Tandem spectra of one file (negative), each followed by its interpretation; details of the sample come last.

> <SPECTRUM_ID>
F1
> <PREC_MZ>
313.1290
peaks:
57.0346 : 305 (C3H5O-)
59.0138 : 999 (C2H3O2-)
73.0297 : 286 (C3H5O2-)
87.0085 : 366 (C3H3O3-)
91.0222 : 301
END
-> Ion formula C15H21O7-; adduct and structure open. A better scan would help confirm this. Estimated probability 0.96. The spectrum may be mixed. Retention 6.4 min. Energy setting: 30.

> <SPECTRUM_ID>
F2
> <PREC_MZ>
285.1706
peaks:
57.9808 : 395
59.0137 : 947 (C2H3O2-)
59.9549 : 392
87.0090 : 430 (C3H3O3-)
121.0289 : 999 (C7H5O2-)
285.1714 : 908 (C15H25O5- precursor)
END
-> Ion formula probably C15H25O5-. Estimated probability 0.77. The spectrum may be mixed. Retention 6.4 min. Energy setting: 30.

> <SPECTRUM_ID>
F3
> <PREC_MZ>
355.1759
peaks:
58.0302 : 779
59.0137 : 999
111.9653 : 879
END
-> Ion formula probably C18H27O7-. A better scan would help confirm this. The spectrum may be mixed. Retention 6.4 min. Energy setting: 30.

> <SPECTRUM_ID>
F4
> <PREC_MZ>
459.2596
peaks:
59.0137 : 999 (C2H3O2-)
61.9884 : 361
87.0095 : 309 (C3H3O3-)
201.1100 : 322
240.0002 : 317
263.2013 : 289 (C17H27O2-)
283.2637 : 671 (C18H35O2-)
290.9334 : 312
333.3480 : 283
439.9112 : 274
END
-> Ion formula probably C23H39O9-. A better scan would help confirm this. Estimated probability 0.83. The spectrum may be mixed. Retention 6.4 min. Energy setting: 30.

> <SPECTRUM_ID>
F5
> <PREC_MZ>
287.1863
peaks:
59.0138 : 999 (C2H3O2-)
87.0087 : 58 (C3H3O3-)
95.9124 : 48
162.1523 : 41
203.9731 : 98
227.9739 : 113
END
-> Ion formula probably C15H27O5-. This ion alone may not settle the call. Estimated probability 0.74. The spectrum may be mixed. Retention 6.4 min. Energy setting: 30.

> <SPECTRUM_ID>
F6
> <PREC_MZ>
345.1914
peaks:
59.0138 : 999 (C2H3O2-)
87.0090 : 439 (C3H3O3-)
113.0605 : 170 (C6H9O2-)
END
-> Ion formula probably C17H29O7-. Estimated probability 0.70. The spectrum may be mixed. Retention 6.4 min. Energy setting: 30.

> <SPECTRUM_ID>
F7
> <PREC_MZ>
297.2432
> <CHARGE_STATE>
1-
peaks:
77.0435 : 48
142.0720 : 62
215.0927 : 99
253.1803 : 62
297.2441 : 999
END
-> Ion formula probably C18H33O3-. Retention 6.4 min. Energy setting: 30.

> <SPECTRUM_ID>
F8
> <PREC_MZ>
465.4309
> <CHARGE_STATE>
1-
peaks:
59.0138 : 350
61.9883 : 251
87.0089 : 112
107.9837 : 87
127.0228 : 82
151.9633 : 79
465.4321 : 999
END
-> Ion formula probably C30H57O3-. A better scan would help confirm this. The spectrum may be mixed. Retention 6.4 min. Energy setting: 30.

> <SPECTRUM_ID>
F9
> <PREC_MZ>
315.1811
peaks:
59.0137 : 999 (C2H3O2-)
87.0088 : 311 (C3H3O3-)
204.1120 : 145
255.2330 : 160
315.1829 : 405 (C16H27O6- precursor)
END
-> Ion formula probably C16H27O6-. Estimated probability 0.66. The spectrum may be mixed. Retention 6.4 min. Energy setting: 30.

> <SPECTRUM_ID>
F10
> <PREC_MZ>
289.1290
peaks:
57.0347 : 100 (C3H5O-)
59.0139 : 999 (C2H3O2-)
97.0660 : 134 (C6H9O-)
113.0607 : 129 (C6H9O2-)
146.0555 : 93
151.8330 : 130
204.9751 : 116
229.0139 : 109
289.1299 : 188 (C13H21O7- precursor)
END
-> Ion formula probably C13H21O7-. Estimated probability 0.80. The spectrum may be mixed. Retention 6.4 min. Energy setting: 30.

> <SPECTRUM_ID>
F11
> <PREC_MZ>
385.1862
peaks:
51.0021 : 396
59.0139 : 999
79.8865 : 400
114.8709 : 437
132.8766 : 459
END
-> Ion formula probably C19H29O8-. A better scan would help confirm this. The spectrum may be mixed. Retention 6.4 min. Energy setting: 30.

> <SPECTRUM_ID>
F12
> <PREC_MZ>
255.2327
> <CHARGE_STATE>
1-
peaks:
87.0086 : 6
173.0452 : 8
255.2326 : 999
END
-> Ion formula probably C16H31O2-. A better scan would help confirm this. Retention 6.4 min. Energy setting: 30.

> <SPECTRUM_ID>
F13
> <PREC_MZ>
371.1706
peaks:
59.0140 : 999 (C2H3O2-)
69.0200 : 208
87.0088 : 246 (C3H3O3-)
224.9653 : 218
350.1869 : 199
352.7117 : 206
END
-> Ion formula probably C18H27O8-. Estimated probability 0.73. The spectrum may be mixed. Retention 6.4 min. Energy setting: 30.

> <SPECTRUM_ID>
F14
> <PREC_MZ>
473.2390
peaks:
59.0138 : 999 (C2H3O2-)
95.9895 : 285
191.8010 : 302
232.1473 : 294 (C15H20O2-•)
456.2831 : 299
END
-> Ion formula probably C23H37O10-. This ion alone may not settle the call. Estimated probability 0.71. The spectrum may be mixed. Retention 6.4 min. Energy setting: 30.

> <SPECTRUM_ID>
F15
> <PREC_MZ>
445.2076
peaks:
59.0138 : 999 (C2H3O2-)
113.0614 : 399 (C6H9O2-)
162.7971 : 380
338.9653 : 416
409.7429 : 365
END
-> Ion formula C21H33O10-; adduct and structure open. A better scan would help confirm this. Estimated probability 0.94. The spectrum may be mixed. Retention 6.4 min. Energy setting: 30.

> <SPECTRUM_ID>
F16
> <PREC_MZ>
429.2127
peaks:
59.0138 : 999 (C2H3O2-)
73.8826 : 230
251.8934 : 247
278.2925 : 209
330.1920 : 207
END
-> Ion formula C21H33O9-; adduct and structure open. A better scan would help confirm this. Estimated probability 0.96. The spectrum may be mixed. Retention 6.4 min. Energy setting: 30.

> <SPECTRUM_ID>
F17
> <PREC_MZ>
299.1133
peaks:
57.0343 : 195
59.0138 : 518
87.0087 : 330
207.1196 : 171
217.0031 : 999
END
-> Ion formula C14H19O7-; adduct and structure open. A better scan would help confirm this. The spectrum may be mixed. Retention 6.4 min. Energy setting: 30.

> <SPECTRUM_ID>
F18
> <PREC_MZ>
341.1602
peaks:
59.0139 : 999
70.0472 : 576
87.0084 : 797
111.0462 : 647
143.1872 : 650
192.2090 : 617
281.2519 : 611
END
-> Ion formula probably C17H25O7-. The spectrum may be mixed. Retention 6.4 min. Energy setting: 30.

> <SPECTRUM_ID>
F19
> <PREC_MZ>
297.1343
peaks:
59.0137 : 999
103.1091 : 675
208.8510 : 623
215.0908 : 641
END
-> Ion formula probably C15H21O6-. A better scan would help confirm this. The spectrum may be mixed. Retention 6.4 min. Energy setting: 30.

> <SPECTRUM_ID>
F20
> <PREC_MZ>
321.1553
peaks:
59.0139 : 999 (C2H3O2-)
73.0289 : 269 (C3H5O2-)
108.1096 : 264
230.0845 : 272
257.2881 : 314
279.2949 : 293
END
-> Ion formula C14H25O8-; adduct and structure open. A better scan would help confirm this. Estimated probability 0.94. Retention 6.4 min. Energy setting: 30.

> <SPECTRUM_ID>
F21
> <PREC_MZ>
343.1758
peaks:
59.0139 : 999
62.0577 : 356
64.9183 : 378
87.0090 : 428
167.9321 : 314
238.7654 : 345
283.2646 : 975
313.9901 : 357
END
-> Ion formula probably C17H27O7-. Much of the strong signal is not assigned to this ion. The spectrum may be mixed. Retention 6.4 min. Energy setting: 30.

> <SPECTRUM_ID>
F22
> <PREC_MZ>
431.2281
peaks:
59.0139 : 999 (C2H3O2-)
87.0087 : 486 (C3H3O3-)
97.0661 : 268 (C6H9O-)
180.9715 : 278
END
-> Ion formula probably C21H35O9-. Estimated probability 0.64. The spectrum may be mixed. Retention 6.4 min. Energy setting: 30.

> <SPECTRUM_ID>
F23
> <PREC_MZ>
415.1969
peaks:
59.0137 : 999 (C2H3O2-)
87.0087 : 380 (C3H3O3-)
143.0721 : 158 (C7H11O3-)
238.8165 : 171
281.9389 : 183
END
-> Ion formula probably C20H31O9-. Estimated probability 0.64. The spectrum may be mixed. Retention 6.4 min. Energy setting: 30.

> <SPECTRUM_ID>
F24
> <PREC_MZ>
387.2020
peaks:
57.0345 : 229 (C3H5O-)
59.0138 : 999 (C2H3O2-)
141.0170 : 715
387.2040 : 289 (C19H31O8- precursor)
END
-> Ion formula probably C19H31O8-. A better scan would help confirm this. Estimated probability 0.89. The spectrum may be mixed. Retention 6.4 min. Energy setting: 30.

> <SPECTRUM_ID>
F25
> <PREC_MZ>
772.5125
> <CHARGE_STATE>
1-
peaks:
101.0347 : 146
140.0105 : 147 (C6H4O4-•)
148.8538 : 165
191.9306 : 173
281.2486 : 558 (C18H33O2-)
293.2133 : 999
677.9077 : 178
END
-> C41H75NO10P-; most likely C41H76NO10P as [M-H]-. No structure assigned. A better scan would help confirm this. Estimated probability 0.77. Retention 6.4 min. Energy setting: 30.

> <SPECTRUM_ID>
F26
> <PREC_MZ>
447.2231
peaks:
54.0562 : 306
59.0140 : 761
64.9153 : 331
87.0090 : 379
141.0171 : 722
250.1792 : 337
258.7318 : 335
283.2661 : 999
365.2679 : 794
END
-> Ion formula probably C21H35O10-. A better scan would help confirm this. Much of the strong signal is not assigned to this ion. The spectrum may be mixed. Retention 6.4 min. Energy setting: 30.

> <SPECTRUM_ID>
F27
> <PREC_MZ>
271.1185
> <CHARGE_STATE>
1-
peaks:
59.0139 : 617 (C2H3O2-)
67.0430 : 251
87.0088 : 523 (C3H3O3-)
183.1047 : 312
227.1300 : 333
271.1197 : 999 (C13H19O6- precursor)
END
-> Ion formula C13H19O6-; adduct and structure open. A better scan would help confirm this. Estimated probability 0.93. Retention 6.4 min. Energy setting: 30.

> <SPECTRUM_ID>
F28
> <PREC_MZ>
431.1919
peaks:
59.0139 : 999 (C2H3O2-)
85.0540 : 270
87.0088 : 287 (C3H3O3-)
97.0663 : 277 (C6H9O-)
99.0454 : 249 (C5H7O2-)
113.0610 : 266 (C6H9O2-)
177.8074 : 271
END
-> Ion formula probably C20H31O10-. Estimated probability 0.83. The spectrum may be mixed. Retention 6.4 min. Energy setting: 30.

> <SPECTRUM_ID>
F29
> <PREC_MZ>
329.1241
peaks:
59.0137 : 999 (C2H3O2-)
87.0088 : 334 (C3H3O3-)
143.0720 : 218 (C7H11O3-)
206.0402 : 158
234.0358 : 166
END
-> Ion formula probably C15H21O8-. A better scan would help confirm this. Estimated probability 0.90. The spectrum may be mixed. Retention 6.4 min. Energy setting: 30.

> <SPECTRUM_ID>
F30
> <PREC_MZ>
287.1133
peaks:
51.0214 : 59
57.8943 : 65
59.0138 : 999 (C2H3O2-)
68.9775 : 75
87.0088 : 85 (C3H3O3-)
99.0448 : 75 (C5H7O2-)
227.9746 : 161
247.1109 : 67
287.1138 : 143 (C13H19O7- precursor)
END
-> Ion formula probably C13H19O7-. Estimated probability 0.56. The spectrum may be mixed. Retention 6.4 min. Energy setting: 30.

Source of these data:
Species: Caenorhabditis elegans
Acquired on: Thermo Orbitrap ID-X Tribrid
Run details: material: whole worms (day 1 adults); medium: NGM plates with OP50, 51 mM NaCl; method: negative mode lipidomics, C18; genotype: osm-8(dr170) mutant; time: day 1 adult; sample source: C.Elegans tissue
Study: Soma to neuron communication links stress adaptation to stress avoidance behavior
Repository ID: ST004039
